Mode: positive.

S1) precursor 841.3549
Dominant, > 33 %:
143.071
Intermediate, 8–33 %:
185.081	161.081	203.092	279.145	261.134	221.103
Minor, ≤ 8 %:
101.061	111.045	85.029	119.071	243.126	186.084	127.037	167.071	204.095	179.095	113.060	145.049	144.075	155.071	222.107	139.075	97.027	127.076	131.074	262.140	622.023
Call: Low-mass fragments fit 161.081 C7H13O4+, 143.071 C7H11O3+, 85.029 C4H5O2+. RT 127 s.

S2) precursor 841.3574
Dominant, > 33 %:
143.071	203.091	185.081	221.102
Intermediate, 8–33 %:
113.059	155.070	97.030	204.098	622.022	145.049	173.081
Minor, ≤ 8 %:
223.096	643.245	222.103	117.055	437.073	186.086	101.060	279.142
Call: Low-mass fragments fit 173.081 C8H13O4+, 145.049 C6H9O4+, 143.071 C7H11O3+. RT 47 s.

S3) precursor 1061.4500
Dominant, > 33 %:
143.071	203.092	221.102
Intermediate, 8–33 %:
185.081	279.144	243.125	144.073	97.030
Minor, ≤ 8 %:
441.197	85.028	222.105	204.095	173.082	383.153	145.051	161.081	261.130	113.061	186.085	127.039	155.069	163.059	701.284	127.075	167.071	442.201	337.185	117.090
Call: Low-mass fragments fit 173.082 C9H9N4+, 145.051 C7H5N4+, 143.071 C7H11O3+. RT 133 s.

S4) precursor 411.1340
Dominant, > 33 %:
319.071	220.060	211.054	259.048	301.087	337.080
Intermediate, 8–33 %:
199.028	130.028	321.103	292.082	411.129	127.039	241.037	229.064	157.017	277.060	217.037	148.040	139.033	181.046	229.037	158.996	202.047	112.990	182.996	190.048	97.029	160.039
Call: Low-mass fragments fit 127.039 C6H7O3+. RT 26 s.

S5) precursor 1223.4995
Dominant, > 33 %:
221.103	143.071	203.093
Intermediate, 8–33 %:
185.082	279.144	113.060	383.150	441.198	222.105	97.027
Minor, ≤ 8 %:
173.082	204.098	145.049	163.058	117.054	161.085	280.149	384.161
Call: Low-mass fragments fit 145.049 C6H9O4+, 113.060 C6H9O2+. RT 124 s.

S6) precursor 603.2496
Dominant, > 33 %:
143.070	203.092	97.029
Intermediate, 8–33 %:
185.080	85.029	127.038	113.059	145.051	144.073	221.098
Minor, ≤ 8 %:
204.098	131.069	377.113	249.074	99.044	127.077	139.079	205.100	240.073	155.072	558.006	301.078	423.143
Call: Low-mass fragments fit 145.051 C7H5N4+, 143.070 C7H11O3+, 99.044 C5H7O2+. RT 28 s.

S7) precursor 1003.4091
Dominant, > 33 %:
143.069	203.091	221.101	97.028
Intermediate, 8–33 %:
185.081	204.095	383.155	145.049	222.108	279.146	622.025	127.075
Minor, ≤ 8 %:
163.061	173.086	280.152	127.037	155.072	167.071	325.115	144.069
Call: Low-mass fragments fit 163.061 C6H11O5+, 127.075 C7H11O2+, 97.028 C5H5O2+. RT 44 s.

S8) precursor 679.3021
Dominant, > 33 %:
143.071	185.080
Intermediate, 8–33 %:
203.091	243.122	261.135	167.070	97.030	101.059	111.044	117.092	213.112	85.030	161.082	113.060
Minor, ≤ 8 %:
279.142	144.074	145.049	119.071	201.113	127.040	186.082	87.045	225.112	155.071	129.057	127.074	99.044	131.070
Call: Best ion formula, uncertain: C27H51O19+. (p = 0.85). RT 131 s.

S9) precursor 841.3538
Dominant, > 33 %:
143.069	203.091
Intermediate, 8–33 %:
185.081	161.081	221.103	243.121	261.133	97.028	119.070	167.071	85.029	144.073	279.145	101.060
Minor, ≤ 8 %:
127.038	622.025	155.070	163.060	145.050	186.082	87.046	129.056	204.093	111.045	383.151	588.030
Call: Low-mass fragments fit 161.081 C7H13O4+, 119.070 C5H11O3+, 97.028 C5H5O2+. RT 126 s.

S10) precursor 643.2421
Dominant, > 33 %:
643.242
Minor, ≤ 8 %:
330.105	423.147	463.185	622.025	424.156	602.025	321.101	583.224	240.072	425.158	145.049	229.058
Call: No annotation. RT 50 s.

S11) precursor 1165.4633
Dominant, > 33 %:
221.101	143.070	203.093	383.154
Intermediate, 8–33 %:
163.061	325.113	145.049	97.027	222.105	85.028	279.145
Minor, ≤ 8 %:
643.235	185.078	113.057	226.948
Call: Low-mass fragments fit 143.070 C7H11O3+, 85.028 C4H5O2+. RT 48 s.

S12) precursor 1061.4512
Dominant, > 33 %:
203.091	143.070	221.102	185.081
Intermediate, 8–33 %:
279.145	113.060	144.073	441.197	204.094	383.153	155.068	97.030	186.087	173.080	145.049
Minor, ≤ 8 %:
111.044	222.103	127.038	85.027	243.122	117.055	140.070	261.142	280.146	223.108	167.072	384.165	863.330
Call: Low-mass fragments fit 113.060 C6H9O2+, 111.044 C6H7O2+. RT 130 s.

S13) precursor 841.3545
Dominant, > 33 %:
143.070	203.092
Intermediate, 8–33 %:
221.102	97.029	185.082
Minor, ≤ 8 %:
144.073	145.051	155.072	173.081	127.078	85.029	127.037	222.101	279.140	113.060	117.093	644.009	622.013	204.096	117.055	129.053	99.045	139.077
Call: Low-mass fragments fit 145.051 C7H5N4+, 143.070 C7H11O3+. RT 76 s.

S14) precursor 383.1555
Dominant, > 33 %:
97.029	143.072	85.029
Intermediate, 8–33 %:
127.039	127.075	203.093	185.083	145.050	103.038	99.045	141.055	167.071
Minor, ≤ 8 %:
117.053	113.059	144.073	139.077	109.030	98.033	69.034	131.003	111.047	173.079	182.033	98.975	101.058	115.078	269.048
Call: Losses from the precursor: C6H12O6 to 203.093. Ion C15H27O11+, likely [M+H]+ of C15H26O11; structure open. (p = 0.72). RT 18 s.

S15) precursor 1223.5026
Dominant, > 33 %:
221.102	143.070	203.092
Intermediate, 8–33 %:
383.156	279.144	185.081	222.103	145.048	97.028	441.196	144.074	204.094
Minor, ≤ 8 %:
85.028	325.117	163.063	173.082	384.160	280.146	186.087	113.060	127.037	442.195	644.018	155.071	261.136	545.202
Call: Low-mass fragments fit 143.070 C7H11O3+, 97.028 C5H5O2+, 85.028 C4H5O2+. RT 126 s.

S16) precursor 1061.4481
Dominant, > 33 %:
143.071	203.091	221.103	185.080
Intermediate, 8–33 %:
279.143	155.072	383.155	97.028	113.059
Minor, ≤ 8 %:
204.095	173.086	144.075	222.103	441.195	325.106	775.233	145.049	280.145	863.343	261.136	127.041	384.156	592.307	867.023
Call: Low-mass fragments fit 143.071 C7H11O3+, 97.028 C5H5O2+. RT 128 s.

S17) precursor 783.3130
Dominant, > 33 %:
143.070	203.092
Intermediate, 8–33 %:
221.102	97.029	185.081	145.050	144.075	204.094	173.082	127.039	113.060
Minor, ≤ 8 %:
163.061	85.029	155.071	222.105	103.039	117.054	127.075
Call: Low-mass fragments fit 143.070 C7H11O3+, 127.039 C6H7O3+, 97.029 C5H5O2+. RT 24 s.

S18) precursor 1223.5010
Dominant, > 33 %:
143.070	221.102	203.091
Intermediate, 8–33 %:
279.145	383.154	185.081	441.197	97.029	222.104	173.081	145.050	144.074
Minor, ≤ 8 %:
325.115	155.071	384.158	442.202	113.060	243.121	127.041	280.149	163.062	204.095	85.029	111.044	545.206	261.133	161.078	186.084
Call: Low-mass fragments fit 173.081 C8H13O4+, 143.070 C7H11O3+, 97.029 C5H5O2+. RT 129 s.

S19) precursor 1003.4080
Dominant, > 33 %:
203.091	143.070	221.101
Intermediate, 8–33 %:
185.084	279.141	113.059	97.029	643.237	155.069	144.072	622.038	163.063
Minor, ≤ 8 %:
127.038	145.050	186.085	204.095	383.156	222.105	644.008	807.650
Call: Low-mass fragments fit 145.050 C6H9O4+, 143.070 C7H11O3+, 97.029 C5H5O2+. RT 41 s.
